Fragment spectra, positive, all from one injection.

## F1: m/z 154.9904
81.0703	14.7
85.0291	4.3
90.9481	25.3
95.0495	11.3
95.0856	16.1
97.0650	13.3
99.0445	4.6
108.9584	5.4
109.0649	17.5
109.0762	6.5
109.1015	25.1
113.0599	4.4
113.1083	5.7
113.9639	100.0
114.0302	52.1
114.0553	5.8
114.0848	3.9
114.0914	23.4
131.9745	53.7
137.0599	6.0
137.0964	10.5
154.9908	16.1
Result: Likely iron adduct ion: FeC4H7N2O+. Estimated probability 0.92. Retention 630 s.

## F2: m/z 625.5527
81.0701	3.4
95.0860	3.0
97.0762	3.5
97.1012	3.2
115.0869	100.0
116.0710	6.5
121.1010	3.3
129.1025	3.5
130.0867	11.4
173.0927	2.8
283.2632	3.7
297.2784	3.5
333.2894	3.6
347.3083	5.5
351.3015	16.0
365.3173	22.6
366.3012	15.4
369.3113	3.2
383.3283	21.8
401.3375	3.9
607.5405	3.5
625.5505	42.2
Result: Likely formula C37H72N2O5 ([M+H]+, ion C37H73N2O5+). Likely class: Carboxylic acids and derivatives. Estimated probability 1.00. Retention 631 s.
Peak formulas, by exact mass: 115.0869 C5H11N2O+; 116.0710 C5H10NO2+; 130.0867 C6H12NO2+; 351.3015 C21H39N2O2+; 365.3173 C22H41N2O2+; 366.3012 C22H40NO3+; 383.3283 C22H43N2O3+; 625.5505 C37H73N2O5+ precursor
Structure candidates for C37H72N2O5 [M+H]+, most likely first: Ornithine-containing lipid, CC(C)CCCCCCCCCCCC(=O)OC(CCCCCCCCCCCC(C)C)CC(=O)NC(CCCN)C(=O)O 0.14; CCCCCCCCCCCCCCCC(=O)OC(CCCCCCCC)CCCCCCC(=O)NC(CCCN)C(=O)O 0.04; something else 0.82

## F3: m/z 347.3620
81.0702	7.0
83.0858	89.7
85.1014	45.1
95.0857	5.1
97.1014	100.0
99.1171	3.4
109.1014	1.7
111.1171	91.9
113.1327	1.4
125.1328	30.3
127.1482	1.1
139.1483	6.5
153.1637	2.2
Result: Low-mass fragments fit 139.1483 C10H19+, 125.1328 C9H17+, 111.1171 C8H15+, 97.1014 C7H13+, 95.0857 C7H11+, 85.1014 C6H13+, 83.0858 C6H11+, 81.0702 C6H9+. Retention 632 s.

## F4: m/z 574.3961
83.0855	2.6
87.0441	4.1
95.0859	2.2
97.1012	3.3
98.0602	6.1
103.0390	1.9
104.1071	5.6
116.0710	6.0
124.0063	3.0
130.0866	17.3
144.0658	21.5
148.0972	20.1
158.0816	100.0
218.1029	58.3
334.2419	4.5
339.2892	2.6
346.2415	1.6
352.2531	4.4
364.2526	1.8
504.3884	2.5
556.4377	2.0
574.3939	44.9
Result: Low-mass fragments fit 158.0816 C7H12NO3+, 148.0972 C6H14NO3+, 144.0658 C6H10NO3+, 130.0866 C6H12NO2+, 116.0710 C5H10NO2+, 104.1071 C5H14NO+, 98.0602 C5H8NO+. Retention 633 s.

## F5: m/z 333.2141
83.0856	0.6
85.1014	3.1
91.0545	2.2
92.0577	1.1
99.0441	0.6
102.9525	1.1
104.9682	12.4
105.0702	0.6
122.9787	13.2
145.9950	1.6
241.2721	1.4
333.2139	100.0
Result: Low-mass fragments fit 91.0545 C7H7+, 85.1014 C6H13+. Retention 635 s.

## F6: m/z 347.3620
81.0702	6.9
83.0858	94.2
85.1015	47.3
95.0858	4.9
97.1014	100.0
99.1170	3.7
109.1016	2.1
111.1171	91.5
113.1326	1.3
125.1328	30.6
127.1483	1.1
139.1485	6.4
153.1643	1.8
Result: Low-mass fragments fit 139.1485 C10H19+, 125.1328 C9H17+, 111.1171 C8H15+, 97.1014 C7H13+, 85.1015 C6H13+, 83.0858 C6H11+, 81.0702 C6H9+. Retention 638 s.

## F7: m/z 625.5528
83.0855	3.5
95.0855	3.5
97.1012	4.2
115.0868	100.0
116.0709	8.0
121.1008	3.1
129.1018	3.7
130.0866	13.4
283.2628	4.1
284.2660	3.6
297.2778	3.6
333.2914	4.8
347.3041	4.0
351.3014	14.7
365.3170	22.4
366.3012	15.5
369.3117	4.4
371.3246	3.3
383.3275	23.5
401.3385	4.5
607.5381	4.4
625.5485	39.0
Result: Likely formula C37H72N2O5 ([M+H]+, ion C37H73N2O5+). Likely class: Carboxylic acids and derivatives. Estimated probability 0.99. Retention 638 s.
Peak formulas, by exact mass: 97.1012 C7H13+; 115.0868 C5H11N2O+; 116.0709 C5H10NO2+; 130.0866 C6H12NO2+; 333.2914 C21H37N2O+; 351.3014 C21H39N2O2+; 365.3170 C22H41N2O2+; 366.3012 C22H40NO3+; 369.3117 C21H41N2O3+; 383.3275 C22H43N2O3+; 401.3385 C22H45N2O4+; 625.5485 C37H73N2O5+ precursor
Structure candidates for C37H72N2O5 [M+H]+, most likely first: Ornithine-containing lipid, CC(C)CCCCCCCCCCCC(=O)OC(CCCCCCCCCCCC(C)C)CC(=O)NC(CCCN)C(=O)O 0.14; CCCCCCCCCCCCCCCC(=O)OC(CCCCCCCC)CCCCCCC(=O)NC(CCCN)C(=O)O 0.04; something else 0.82

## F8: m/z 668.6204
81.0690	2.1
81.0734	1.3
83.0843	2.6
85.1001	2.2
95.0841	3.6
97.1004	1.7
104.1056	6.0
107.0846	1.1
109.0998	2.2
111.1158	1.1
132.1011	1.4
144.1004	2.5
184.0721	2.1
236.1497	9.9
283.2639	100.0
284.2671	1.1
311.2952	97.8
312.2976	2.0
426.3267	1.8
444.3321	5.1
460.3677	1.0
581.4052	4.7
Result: Likely formula C41H82NO5 ([M]+, ion C41H82NO5+). This scan alone may not settle the call. Estimated probability 0.85. Retention 639 s.
Peak formulas, by exact mass: 236.1497 C10H22NO5+; 283.2639 C18H35O2+; 311.2952 C20H39O2+
Structure candidates for C41H82NO5 [M]+, most likely first: CCCCCCCCCCCCCCCCCC(=O)OCC[N+](C)(CCO)CCOC(=O)CCCCCCCCCCCCCCC (in silico) 0.18; something else 0.82

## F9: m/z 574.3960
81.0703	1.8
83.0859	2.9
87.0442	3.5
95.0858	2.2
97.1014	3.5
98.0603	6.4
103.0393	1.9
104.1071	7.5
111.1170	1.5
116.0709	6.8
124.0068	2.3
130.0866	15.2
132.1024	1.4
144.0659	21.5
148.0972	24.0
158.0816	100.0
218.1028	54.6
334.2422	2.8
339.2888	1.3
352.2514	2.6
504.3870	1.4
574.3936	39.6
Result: The ion is C30H56NO9+. This scan alone may not settle the call. Estimated probability 0.92. Retention 645 s.
Peak formulas, by exact mass: 158.0816 C7H12NO3+; 218.1028 C9H16NO5+; 574.3936 C30H56NO9+ precursor

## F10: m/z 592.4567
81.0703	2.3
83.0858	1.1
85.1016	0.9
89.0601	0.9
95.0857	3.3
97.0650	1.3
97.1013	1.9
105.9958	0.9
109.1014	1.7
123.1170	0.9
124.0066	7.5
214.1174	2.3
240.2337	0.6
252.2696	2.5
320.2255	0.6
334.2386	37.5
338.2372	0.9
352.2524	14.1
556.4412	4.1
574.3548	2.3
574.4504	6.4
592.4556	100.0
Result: The ion is C33H63NNaO6+. This ion alone may not settle the call. Retention 645 s.

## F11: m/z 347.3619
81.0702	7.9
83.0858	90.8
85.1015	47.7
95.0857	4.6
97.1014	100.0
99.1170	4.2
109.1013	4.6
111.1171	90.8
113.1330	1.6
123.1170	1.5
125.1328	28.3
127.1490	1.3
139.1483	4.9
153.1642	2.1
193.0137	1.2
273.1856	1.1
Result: Low-mass fragments fit 125.1328 C9H17+, 111.1171 C8H15+, 97.1014 C7H13+, 85.1015 C6H13+, 83.0858 C6H11+, 81.0702 C6H9+. Retention 650 s.

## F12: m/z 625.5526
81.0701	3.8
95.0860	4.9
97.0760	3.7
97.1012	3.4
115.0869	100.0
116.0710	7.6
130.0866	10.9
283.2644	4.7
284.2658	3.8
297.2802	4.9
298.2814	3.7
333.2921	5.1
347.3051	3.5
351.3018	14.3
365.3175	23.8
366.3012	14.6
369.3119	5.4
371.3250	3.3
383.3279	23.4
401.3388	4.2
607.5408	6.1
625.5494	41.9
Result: Likely formula C37H72N2O5 ([M+H]+, ion C37H73N2O5+). Likely class: Carboxylic acids and derivatives. Estimated probability 0.99. Retention 651 s.
Peak formulas, by exact mass: 95.0860 C7H11+; 115.0869 C5H11N2O+; 116.0710 C5H10NO2+; 130.0866 C6H12NO2+; 283.2644 C18H35O2+; 297.2802 C19H37O2+; 351.3018 C21H39N2O2+; 365.3175 C22H41N2O2+; 366.3012 C22H40NO3+; 369.3119 C21H41N2O3+; 383.3279 C22H43N2O3+; 401.3388 C22H45N2O4+; 607.5408 C37H71N2O4+; 625.5494 C37H73N2O5+ precursor
Structure candidates for C37H72N2O5 [M+H]+, most likely first: Ornithine-containing lipid, CC(C)CCCCCCCCCCCC(=O)OC(CCCCCCCCCCCC(C)C)CC(=O)NC(CCCN)C(=O)O 0.14; CCCCCCCCCCCCCCCC(=O)OC(CCCCCCCC)CCCCCCC(=O)NC(CCCN)C(=O)O 0.04; something else 0.82

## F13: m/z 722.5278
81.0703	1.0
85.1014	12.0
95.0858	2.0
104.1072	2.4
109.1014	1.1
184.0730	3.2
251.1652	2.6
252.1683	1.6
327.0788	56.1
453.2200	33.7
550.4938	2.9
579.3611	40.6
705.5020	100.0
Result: Ion formula probably C45H73NO4P+. Estimated probability 0.51. Retention 660 s.
Peak formulas, by exact mass: 85.1014 C6H13+; 327.0788 C18H16O4P+; 453.2200 C27H34O4P+; 579.3611 C36H52O4P+; 705.5020 C45H70O4P+
Structure candidates for C45H69O4P [M+NH4]+, most likely first: tris(4-nonylphenyl) phosphate, CCCCCCCCCc1ccc(OP(=O)(Oc2ccc(CCCCCCCCC)cc2)Oc2ccc(CCCCCCCCC)cc2)cc1 0.20; tris(2-nonylphenyl) phosphate, CCCCCCCCCc1ccccc1OP(=O)(Oc1ccccc1CCCCCCCCC)Oc1ccccc1CCCCCCCCC 0.05; (3-nonylphenyl) bis(4-nonylphenyl) phosphate, CCCCCCCCCc1ccc(OP(=O)(Oc2ccc(CCCCCCCCC)cc2)Oc2cccc(CCCCCCCCC)c2)cc1 0.03; CC(C)CCCCCCc1ccc(OP(=O)(Oc2ccc(CCCCCCC(C)C)cc2)Oc2ccc(CCCCCCC(C)C)cc2)cc1 (in silico) 0.03; something else 0.69

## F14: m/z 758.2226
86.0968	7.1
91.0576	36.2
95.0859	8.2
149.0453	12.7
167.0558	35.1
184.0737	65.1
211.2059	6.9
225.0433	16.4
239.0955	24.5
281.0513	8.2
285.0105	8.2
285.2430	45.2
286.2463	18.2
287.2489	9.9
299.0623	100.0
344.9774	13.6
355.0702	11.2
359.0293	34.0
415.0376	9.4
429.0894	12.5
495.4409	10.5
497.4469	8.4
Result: Reads as siloxane background ion. This scan alone may not settle the call. Estimated probability 0.93. Retention 661 s.

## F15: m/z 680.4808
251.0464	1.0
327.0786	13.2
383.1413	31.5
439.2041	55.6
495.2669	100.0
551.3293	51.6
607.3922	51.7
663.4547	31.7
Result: Likely Tris(2,4-di-tert-butylphenyl)phosphate, CC(C)(C)c1ccc(OP(=O)(Oc2ccc(C(C)(C)C)cc2C(C)(C)C)Oc2ccc(C(C)(C)C)cc2C(C)(C)C)c(C(C)(C)C)c1 (C42H63O4P, [M+NH4]+). Likely class: Organic phosphoric acids and derivatives. Estimated probability 0.84. Retention 665 s.
Peak formulas, by exact mass: 327.0786 C18H16O4P+; 383.1413 C22H24O4P+; 439.2041 C26H32O4P+; 495.2669 C30H40O4P+; 551.3293 C34H48O4P+; 607.3922 C38H56O4P+; 663.4547 C42H64O4P+
Structure candidates for C42H63O4P [M+NH4]+, most likely first: Tris(2,4-di-tert-butylphenyl)phosphate, CC(C)(C)c1ccc(OP(=O)(Oc2ccc(C(C)(C)C)cc2C(C)(C)C)Oc2ccc(C(C)(C)C)cc2C(C)(C)C)c(C(C)(C)C)c1 0.84; something else 0.16

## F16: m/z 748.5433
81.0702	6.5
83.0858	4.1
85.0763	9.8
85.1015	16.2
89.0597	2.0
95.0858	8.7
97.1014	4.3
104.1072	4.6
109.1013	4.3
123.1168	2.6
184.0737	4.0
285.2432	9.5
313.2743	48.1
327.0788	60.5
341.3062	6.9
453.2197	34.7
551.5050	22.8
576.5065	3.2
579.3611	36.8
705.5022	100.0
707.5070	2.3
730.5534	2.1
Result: Low-mass fragments fit 95.0858 C7H11+, 85.1015 C6H13+, 85.0763 C4H9N2+, 81.0702 C6H9+. Retention 665 s.

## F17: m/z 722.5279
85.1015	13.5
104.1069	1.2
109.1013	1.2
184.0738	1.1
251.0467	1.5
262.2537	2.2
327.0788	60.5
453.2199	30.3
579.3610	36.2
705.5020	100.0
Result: Ion formula probably C45H73NO4P+. Estimated probability 0.51. Retention 666 s.
Peak formulas, by exact mass: 85.1015 C6H13+; 327.0788 C18H16O4P+; 453.2199 C27H34O4P+; 579.3610 C36H52O4P+; 705.5020 C45H70O4P+
Structure candidates for C45H69O4P [M+NH4]+, most likely first: tris(4-nonylphenyl) phosphate, CCCCCCCCCc1ccc(OP(=O)(Oc2ccc(CCCCCCCCC)cc2)Oc2ccc(CCCCCCCCC)cc2)cc1 0.20; tris(2-nonylphenyl) phosphate, CCCCCCCCCc1ccccc1OP(=O)(Oc1ccccc1CCCCCCCCC)Oc1ccccc1CCCCCCCCC 0.05; (3-nonylphenyl) bis(4-nonylphenyl) phosphate, CCCCCCCCCc1ccc(OP(=O)(Oc2ccc(CCCCCCCCC)cc2)Oc2cccc(CCCCCCCCC)c2)cc1 0.03; CC(C)CCCCCCc1ccc(OP(=O)(Oc2ccc(CCCCCCC(C)C)cc2)Oc2ccc(CCCCCCC(C)C)cc2)cc1 (in silico) 0.03; something else 0.69

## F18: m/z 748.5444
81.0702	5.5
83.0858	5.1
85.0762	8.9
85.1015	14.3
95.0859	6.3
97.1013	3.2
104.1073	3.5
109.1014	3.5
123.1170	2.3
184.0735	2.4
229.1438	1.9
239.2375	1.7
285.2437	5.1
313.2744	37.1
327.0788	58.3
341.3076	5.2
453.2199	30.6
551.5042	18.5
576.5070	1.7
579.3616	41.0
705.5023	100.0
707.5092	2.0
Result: Low-mass fragments fit 95.0859 C7H11+, 85.1015 C6H13+, 85.0762 C4H9N2+, 83.0858 C6H11+, 81.0702 C6H9+. Retention 667 s.

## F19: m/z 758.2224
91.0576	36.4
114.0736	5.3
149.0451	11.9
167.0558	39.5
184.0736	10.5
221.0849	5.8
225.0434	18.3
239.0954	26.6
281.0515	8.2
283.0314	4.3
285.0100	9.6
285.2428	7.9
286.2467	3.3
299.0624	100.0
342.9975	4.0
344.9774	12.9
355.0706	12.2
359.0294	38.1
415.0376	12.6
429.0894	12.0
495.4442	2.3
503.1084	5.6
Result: Reads as siloxane background ion. Estimated probability 0.95. Retention 667 s.

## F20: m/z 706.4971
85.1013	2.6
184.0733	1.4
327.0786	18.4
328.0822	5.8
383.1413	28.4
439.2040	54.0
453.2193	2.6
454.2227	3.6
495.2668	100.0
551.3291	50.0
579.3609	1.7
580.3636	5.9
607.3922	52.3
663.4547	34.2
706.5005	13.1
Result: Formula candidates: C44H69NO4P+ (89% of fragment height). Retention 668 s.

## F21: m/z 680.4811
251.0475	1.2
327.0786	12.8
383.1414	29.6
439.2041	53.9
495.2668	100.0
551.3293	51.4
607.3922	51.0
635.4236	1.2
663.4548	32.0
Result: Likely Tris(2,4-di-tert-butylphenyl)phosphate, CC(C)(C)c1ccc(OP(=O)(Oc2ccc(C(C)(C)C)cc2C(C)(C)C)Oc2ccc(C(C)(C)C)cc2C(C)(C)C)c(C(C)(C)C)c1 (C42H63O4P, [M+NH4]+). Likely class: Organic phosphoric acids and derivatives. Estimated probability 0.84. Retention 671 s.
Peak formulas, by exact mass: 327.0786 C18H16O4P+; 383.1414 C22H24O4P+; 439.2041 C26H32O4P+; 495.2668 C30H40O4P+; 551.3293 C34H48O4P+; 607.3922 C38H56O4P+; 663.4548 C42H64O4P+
Structure candidates for C42H63O4P [M+NH4]+, most likely first: Tris(2,4-di-tert-butylphenyl)phosphate, CC(C)(C)c1ccc(OP(=O)(Oc2ccc(C(C)(C)C)cc2C(C)(C)C)Oc2ccc(C(C)(C)C)cc2C(C)(C)C)c(C(C)(C)C)c1 0.84; something else 0.16

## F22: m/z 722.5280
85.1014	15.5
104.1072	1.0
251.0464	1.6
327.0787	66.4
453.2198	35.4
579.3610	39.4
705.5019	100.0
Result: Ion formula probably C45H73NO4P+. Estimated probability 0.51. Retention 672 s.
Peak formulas, by exact mass: 85.1014 C6H13+; 327.0787 C18H16O4P+; 453.2198 C27H34O4P+; 579.3610 C36H52O4P+; 705.5019 C45H70O4P+
Structure candidates for C45H69O4P [M+NH4]+, most likely first: tris(4-nonylphenyl) phosphate, CCCCCCCCCc1ccc(OP(=O)(Oc2ccc(CCCCCCCCC)cc2)Oc2ccc(CCCCCCCCC)cc2)cc1 0.20; tris(2-nonylphenyl) phosphate, CCCCCCCCCc1ccccc1OP(=O)(Oc1ccccc1CCCCCCCCC)Oc1ccccc1CCCCCCCCC 0.05; (3-nonylphenyl) bis(4-nonylphenyl) phosphate, CCCCCCCCCc1ccc(OP(=O)(Oc2ccc(CCCCCCCCC)cc2)Oc2cccc(CCCCCCCCC)c2)cc1 0.03; CC(C)CCCCCCc1ccc(OP(=O)(Oc2ccc(CCCCCCC(C)C)cc2)Oc2ccc(CCCCCCC(C)C)cc2)cc1 (in silico) 0.03; something else 0.69

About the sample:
Mass spectrometer: Q Exactive
Run type: blank
Data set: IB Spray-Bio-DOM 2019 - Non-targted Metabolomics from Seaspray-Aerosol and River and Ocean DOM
